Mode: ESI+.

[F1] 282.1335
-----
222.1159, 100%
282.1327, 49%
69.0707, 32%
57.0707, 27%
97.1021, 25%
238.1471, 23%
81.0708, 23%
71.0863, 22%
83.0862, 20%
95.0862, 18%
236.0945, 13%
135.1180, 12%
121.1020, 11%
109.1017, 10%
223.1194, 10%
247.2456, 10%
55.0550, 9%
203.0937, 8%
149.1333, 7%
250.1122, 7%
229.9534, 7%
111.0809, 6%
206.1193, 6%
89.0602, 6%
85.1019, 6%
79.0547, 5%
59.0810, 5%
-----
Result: Ion formula probably C14H20NO5+. This spectrum alone may not be enough to confirm it. Estimated probability 0.59. It comes off at 0.4 min.

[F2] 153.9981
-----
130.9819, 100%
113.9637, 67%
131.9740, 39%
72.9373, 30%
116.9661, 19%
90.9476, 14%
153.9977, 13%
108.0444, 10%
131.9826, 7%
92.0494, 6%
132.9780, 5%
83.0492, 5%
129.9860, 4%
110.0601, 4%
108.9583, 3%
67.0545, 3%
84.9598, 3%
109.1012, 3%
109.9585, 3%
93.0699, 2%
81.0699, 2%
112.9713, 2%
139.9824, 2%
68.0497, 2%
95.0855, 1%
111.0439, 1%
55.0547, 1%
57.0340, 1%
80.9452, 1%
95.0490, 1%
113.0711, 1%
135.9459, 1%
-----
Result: Likely inorganic or metal-containing ion. Estimated probability 0.80. It comes off at 0.4 min.

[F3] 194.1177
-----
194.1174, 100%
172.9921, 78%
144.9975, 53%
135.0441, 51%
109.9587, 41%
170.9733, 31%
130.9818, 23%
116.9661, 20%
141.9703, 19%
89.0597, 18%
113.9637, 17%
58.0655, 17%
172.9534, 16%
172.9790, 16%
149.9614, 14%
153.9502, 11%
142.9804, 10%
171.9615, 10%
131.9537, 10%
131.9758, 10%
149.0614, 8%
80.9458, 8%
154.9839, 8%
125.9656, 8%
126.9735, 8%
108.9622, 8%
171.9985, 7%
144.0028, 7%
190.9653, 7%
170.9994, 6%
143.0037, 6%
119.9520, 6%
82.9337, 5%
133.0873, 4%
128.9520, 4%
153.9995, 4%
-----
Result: Neutral losses: C3H9N to 135.0441. Ion formula probably C11H16NO2+. Much of the strong signal is not assigned to this ion. It comes off at 0.4 min.

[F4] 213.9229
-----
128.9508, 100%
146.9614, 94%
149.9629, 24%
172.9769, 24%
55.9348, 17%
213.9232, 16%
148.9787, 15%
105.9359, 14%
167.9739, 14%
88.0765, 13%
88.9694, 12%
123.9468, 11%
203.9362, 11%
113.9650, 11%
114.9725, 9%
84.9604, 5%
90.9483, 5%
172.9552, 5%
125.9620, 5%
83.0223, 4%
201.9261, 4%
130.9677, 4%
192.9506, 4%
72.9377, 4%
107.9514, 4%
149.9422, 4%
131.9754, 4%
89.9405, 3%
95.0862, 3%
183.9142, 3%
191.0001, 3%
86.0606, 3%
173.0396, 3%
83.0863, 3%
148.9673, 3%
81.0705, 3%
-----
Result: Likely inorganic or metal-containing ion. Estimated probability 0.80. It comes off at 0.4 min.

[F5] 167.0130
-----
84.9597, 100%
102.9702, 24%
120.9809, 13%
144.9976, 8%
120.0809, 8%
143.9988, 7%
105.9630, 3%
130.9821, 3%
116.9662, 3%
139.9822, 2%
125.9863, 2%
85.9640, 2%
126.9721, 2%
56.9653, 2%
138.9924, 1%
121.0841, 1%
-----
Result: Likely inorganic or metal-containing ion. Estimated probability 0.80. It comes off at 0.4 min.

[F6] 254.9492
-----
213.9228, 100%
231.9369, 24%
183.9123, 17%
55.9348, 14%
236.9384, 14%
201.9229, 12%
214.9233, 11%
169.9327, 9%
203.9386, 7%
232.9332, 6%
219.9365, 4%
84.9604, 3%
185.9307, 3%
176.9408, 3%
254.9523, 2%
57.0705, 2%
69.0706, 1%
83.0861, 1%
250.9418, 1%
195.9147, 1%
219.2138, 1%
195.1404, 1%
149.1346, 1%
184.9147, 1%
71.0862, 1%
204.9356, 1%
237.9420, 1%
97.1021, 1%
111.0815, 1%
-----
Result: Likely inorganic or metal-containing ion. Estimated probability 0.80. It comes off at 0.5 min.

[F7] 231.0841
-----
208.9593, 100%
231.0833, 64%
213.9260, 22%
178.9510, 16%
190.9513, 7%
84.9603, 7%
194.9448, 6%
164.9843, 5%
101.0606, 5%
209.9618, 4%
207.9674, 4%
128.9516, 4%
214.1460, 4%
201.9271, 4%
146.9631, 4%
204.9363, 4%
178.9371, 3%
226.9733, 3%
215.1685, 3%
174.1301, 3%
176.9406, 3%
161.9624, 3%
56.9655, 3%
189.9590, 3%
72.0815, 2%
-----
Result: Likely inorganic or metal-containing ion. Estimated probability 0.80. It comes off at 0.5 min.

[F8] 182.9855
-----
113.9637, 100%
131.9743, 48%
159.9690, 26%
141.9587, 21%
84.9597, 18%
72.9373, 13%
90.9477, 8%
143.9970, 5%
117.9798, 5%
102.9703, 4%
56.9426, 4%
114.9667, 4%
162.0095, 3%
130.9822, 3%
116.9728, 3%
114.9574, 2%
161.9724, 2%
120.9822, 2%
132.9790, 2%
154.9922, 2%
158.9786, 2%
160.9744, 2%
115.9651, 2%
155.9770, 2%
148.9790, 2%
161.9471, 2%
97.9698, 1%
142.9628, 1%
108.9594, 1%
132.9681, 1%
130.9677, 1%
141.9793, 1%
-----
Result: Likely inorganic or metal-containing ion. Estimated probability 0.80. It comes off at 0.5 min.

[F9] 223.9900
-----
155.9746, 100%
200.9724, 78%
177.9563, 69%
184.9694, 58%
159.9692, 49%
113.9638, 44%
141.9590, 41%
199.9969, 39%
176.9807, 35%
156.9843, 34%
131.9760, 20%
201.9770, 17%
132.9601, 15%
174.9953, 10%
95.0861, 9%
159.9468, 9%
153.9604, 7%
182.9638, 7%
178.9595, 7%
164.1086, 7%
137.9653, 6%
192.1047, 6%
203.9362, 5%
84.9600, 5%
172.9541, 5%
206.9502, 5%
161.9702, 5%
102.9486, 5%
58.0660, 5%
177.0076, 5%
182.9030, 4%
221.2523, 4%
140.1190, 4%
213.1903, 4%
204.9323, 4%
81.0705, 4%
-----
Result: Likely inorganic or metal-containing ion. Estimated probability 0.80. It comes off at 0.5 min.

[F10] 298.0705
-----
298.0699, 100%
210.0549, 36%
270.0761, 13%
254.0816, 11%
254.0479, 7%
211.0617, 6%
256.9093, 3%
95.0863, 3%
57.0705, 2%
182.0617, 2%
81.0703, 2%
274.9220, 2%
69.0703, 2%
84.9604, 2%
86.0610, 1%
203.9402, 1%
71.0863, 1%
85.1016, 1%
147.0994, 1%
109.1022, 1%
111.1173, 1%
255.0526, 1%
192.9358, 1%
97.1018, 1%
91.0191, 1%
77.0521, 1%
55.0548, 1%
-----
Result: Neutral losses: CO to 270.0761, CO2 to 254.0816. Fragments: 270.0761 C15H12NO4+, 254.0816 C15H12NO3+, 210.0549 C13H8NO2+. Ion formula probably C16H12NO5+. Estimated probability 0.66. It comes off at 0.5 min.

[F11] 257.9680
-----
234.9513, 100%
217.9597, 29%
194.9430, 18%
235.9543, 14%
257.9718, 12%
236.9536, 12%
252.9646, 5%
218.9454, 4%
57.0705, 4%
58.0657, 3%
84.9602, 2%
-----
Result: Likely inorganic or metal-containing ion. Estimated probability 0.80. It comes off at 0.5 min.

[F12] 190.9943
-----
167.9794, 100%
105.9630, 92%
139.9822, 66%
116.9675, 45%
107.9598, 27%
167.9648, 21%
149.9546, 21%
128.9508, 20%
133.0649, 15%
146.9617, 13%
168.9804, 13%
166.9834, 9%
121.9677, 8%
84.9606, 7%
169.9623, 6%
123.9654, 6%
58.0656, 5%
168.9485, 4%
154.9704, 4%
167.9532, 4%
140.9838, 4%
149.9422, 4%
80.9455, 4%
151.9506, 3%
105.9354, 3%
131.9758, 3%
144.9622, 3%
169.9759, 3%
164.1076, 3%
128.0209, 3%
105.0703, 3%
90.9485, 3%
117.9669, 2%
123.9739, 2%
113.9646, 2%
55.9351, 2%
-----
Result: Likely inorganic or metal-containing ion. Estimated probability 0.80. It comes off at 0.5 min.

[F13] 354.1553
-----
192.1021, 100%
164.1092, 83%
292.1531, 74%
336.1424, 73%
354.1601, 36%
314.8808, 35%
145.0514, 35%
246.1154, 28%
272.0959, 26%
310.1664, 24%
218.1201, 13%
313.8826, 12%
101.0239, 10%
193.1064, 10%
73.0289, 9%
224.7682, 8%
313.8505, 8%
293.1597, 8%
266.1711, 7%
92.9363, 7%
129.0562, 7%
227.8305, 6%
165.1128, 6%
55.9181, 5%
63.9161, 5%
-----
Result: Neutral losses: CO2 to 310.1664, C6H10O5 to 192.1021. No formula scored well. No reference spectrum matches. It comes off at 0.5 min.

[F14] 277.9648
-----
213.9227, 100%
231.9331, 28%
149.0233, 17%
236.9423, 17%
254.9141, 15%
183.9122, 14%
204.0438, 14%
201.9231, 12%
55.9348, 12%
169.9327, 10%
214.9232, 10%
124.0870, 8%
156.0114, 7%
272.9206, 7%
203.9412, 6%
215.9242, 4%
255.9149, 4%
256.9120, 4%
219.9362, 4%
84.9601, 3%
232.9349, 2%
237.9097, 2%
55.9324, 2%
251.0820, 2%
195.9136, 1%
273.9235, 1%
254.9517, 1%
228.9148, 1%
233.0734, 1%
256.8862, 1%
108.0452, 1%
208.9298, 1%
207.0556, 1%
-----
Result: Likely inorganic or metal-containing ion. Estimated probability 0.80. It comes off at 0.5 min.

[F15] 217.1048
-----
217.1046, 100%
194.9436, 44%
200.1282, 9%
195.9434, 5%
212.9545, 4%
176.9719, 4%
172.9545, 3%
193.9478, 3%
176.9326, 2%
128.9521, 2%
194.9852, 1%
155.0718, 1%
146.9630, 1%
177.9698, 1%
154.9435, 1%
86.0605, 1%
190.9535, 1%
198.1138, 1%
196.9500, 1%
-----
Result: Likely inorganic or metal-containing ion. A better scan would help confirm this. Estimated probability 0.77. It comes off at 0.5 min.

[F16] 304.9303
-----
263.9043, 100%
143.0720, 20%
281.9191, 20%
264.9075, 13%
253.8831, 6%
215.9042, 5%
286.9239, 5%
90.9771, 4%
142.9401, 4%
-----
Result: Likely inorganic or metal-containing ion. Estimated probability 0.80. It comes off at 0.5 min.

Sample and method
MS platform: Q Exactive
Preparation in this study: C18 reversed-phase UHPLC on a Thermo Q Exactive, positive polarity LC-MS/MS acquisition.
Run type: standard
Method: C18 RP-UHPLC, positive mode, Q Exactive
Data set: ONR HumanStudy
Repository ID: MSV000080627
